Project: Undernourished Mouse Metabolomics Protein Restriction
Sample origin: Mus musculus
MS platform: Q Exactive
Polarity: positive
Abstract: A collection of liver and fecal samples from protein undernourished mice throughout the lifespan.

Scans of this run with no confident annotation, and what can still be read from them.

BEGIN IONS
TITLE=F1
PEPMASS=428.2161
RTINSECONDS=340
60.0818 11 C3H10N+
67.0552 7 C5H7+
79.0553 4
81.0709 9 C6H9+
85.0295 59 C4H5O2+
91.0553 4 C7H7+
93.0712 4 C7H9+
95.0868 6 C7H11+
109.1028 6 C8H13+
119.0871 4
121.1029 7 C9H13+
123.1186 4
126.0234 4
133.1030 4
137.0979 13 C9H13O+
165.0931 100
249.1876 4
276.1292 10 C12H22NO4S+
END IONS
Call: Ion formula probably C21H34NO6S+. This scan alone may not settle the call.
Possible structures for C21H33NO6S [M+H]+ (probability): Cc1c(C)c2c(c(C)c1O)CCC(C)(CCCC(C)C(=O)NCCS(=O)(=O)O)O2 (in silico), p=0.15 | something else, p=0.85

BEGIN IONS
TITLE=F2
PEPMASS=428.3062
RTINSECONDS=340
60.0818 12 C3H10N+
67.0552 8 C5H7+
69.0708 5 C5H9+
81.0709 9 C6H9+
85.0295 65 C4H5O2+
91.0554 6 C7H7+
93.0710 5 C7H9+
95.0867 7 C7H11+
107.0867 5 C8H11+
109.1026 6 C8H13+
119.0872 4 C9H11+
121.1028 7 C9H13+
123.1183 5 C9H15+
137.0978 14 C9H13O+
165.0931 100 C10H13O2+
249.1880 5 C16H25O2+
276.1302 10
428.3056 67 precursor
END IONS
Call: Tentatively the lipid CAR 16:2;O2 (C23H41NO6, [M+H]+). This scan alone may not settle the call.

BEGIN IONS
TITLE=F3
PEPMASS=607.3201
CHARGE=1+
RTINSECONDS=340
106.0662 8 C7H8N+
148.0776 45 C9H10NO+
166.0884 100 C9H12NO2+
273.1644 7 C21H21+
291.1738 39
607.3179 3 precursor
END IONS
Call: Ion formula probably C33H43N4O7+. This scan alone may not settle the call.

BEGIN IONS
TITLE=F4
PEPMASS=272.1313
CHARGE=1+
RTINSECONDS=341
107.0506 2 C7H7O+
111.0454 2 C6H7O2+
120.0825 10 C8H10N+
134.0980 5 C9H12N+
179.0965 4
194.0986 3 C14H12N+ loss of C2H6O3
196.1146 5 C14H14N+ loss of C2H4O3
197.0863 2
198.0937 4 C13H12NO+ loss of C3H6O2
199.1013 3
211.1018 1
212.1095 10 C14H14NO+ loss of C2H4O2
213.1171 2
226.1255 3 C15H16NO+ loss of CH2O2
254.1207 10 C16H16NO2+ loss of H2O
255.1253 1
257.1079 5
272.1313 100 precursor
END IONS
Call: C16H18NO3+; most likely C16H17NO3 as [M+H]+. No structure assigned. This scan alone may not settle the call.

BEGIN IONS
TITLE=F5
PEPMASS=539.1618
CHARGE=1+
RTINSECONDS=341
53.0395 7 C4H5+
67.0189 5 C4H3O+
69.0343 7 C4H5O+
81.0346 15 C5H5O+
85.0294 5 C4H5O2+
95.0502 4
97.0298 8 C5H5O2+
105.0349 95 C7H5O+
109.0299 9 C6H5O2+
123.0456 10 C7H7O2+
127.0402 10 C6H7O3+
147.0456 14 C9H7O2+
153.0201 100 C7H5O4+
171.0307 26 C7H7O5+
195.0314 9
249.0791 25
267.0897 4 C13H15O6+
273.0788 81
END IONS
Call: Ion formula probably C28H27O11+. This scan alone may not settle the call.
Possible structures for C28H26O11 [M+H]+ (probability): O=C(OCC1OC(Oc2cc(O)c3c(c2)OC(c2ccc(O)cc2)CC3=O)C(O)C(O)C1O)c1ccccc1, p=0.45 | something else, p=0.55

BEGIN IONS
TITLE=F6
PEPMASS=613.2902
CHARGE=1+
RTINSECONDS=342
105.0713 9 C8H9+
107.0870 10 C8H11+
126.0236 62 C2H8NO3S+
157.1030 10
159.1191 12 C9H19S+
185.1348 9
199.1504 13
208.0665 15
209.1350 23
213.1664 10
227.1462 16 C13H23OS+
227.1811 10
319.2459 19
337.2565 37
462.2727 100
480.2831 58
498.2943 50 C23H48NO6S2+
516.3053 23
END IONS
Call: Tentatively 3-Sulfocholyltaurine, CC(CCC(=O)NCCS(=O)(=O)O)C1CCC2C3C(O)CC4CC(OS(=O)(=O)O)CCC4(C)C3CC(O)C12C or a related isomer (C26H45NO10S2, [M+NH4]+). Likely class: Steroids and steroid derivatives.
Possible structures for C26H45NO10S2 [M+NH4]+ (probability): 3-Sulfocholyltaurine, CC(CCC(=O)NCCS(=O)(=O)O)C1CCC2C3C(O)CC4CC(OS(=O)(=O)O)CCC4(C)C3CC(O)C12C, p=0.26 | CC(CCC(=O)NCCS(=O)(=O)O)C1CCC2C3C(OS(=O)(=O)O)CC4CC(O)CCC4(C)C3CC(O)C12C, p=0.16 | something else, p=0.58

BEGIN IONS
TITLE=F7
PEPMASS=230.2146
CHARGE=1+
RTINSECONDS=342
55.0552 79 C4H7+
57.0708 42 C4H9+
69.0708 100 C5H9+
81.0709 35 C6H9+
83.0865 67 C6H11+
93.0710 25 C7H9+
95.0867 60 C7H11+
97.0663 29 C6H9O+
97.1024 57 C7H13+
107.0869 34 C8H11+
109.1027 25 C8H13+
121.1025 57 C9H13+
135.1183 28 C10H15+ loss of C3H13NO2
177.1660 91 C13H21+ loss of 2 H2O + NH3
195.1406 30
195.1770 78
212.2035 46 C13H26NO+ loss of H2O
230.2135 32 precursor
END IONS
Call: C13H28NO2+; most likely C13H27NO2 as [M+H]+. No structure assigned. This scan alone may not settle the call.
Possible structures for C13H27NO2 [M+H]+ (probability): NC(=O)CCCCCCCCCCCCO (in silico), p=0.06 | 13-amino-tridecanoic acid, NCCCCCCCCCCCCC(=O)O, p=0.04 | 12-aminotridecanoic acid, CC(N)CCCCCCCCCCC(=O)O, p=0.04 | something else, p=0.86

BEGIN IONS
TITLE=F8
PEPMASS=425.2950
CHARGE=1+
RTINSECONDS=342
81.0709 8 C6H9+
93.0712 9 C7H9+
95.0867 8 C7H11+
101.0608 7 C5H9O2+
105.0713 10 C8H9+
107.0871 7 C8H11+
119.0871 7 C9H11+
143.0875 9 C11H11+
145.1027 9 C11H13+
157.1033 10 C12H13+
159.1188 8 C12H15+
165.0935 12
171.1186 7 C13H15+
211.1501 7 C16H19+
299.2029 7
335.2416 7 C17H35O6+ loss of C7H6
353.2516 100 C24H33O2+ loss of H8O4
371.2622 72 C24H35O3+ loss of 3 H2O
END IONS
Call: C24H41O6+; most likely C24H40O6 as [M+H]+. No structure assigned. This scan alone may not settle the call.
Possible structures for C24H40O6 [M+H]+ (probability): CC(CCC(=O)O)C1CCC2C3C(O)C(O)C4CC(O)CCC4(C)C3CC(O)C12C, p=0.12 | CC(CCC(=O)O)C1(O)CCC2C3C(O)CC4CC(O)CCC4(C)C3CC(O)C21C, p=0.09 | CC(CCC(=O)O)C1C(O)CC2C3C(O)CC4CC(O)CCC4(C)C3CC(O)C21C, p=0.06 | 1beta-Hydroxycholic acid, CC(CCC(=O)O)C1CCC2C3C(O)CC4CC(O)CC(O)C4(C)C3CC(O)C12C, p=0.06 | something else, p=0.67
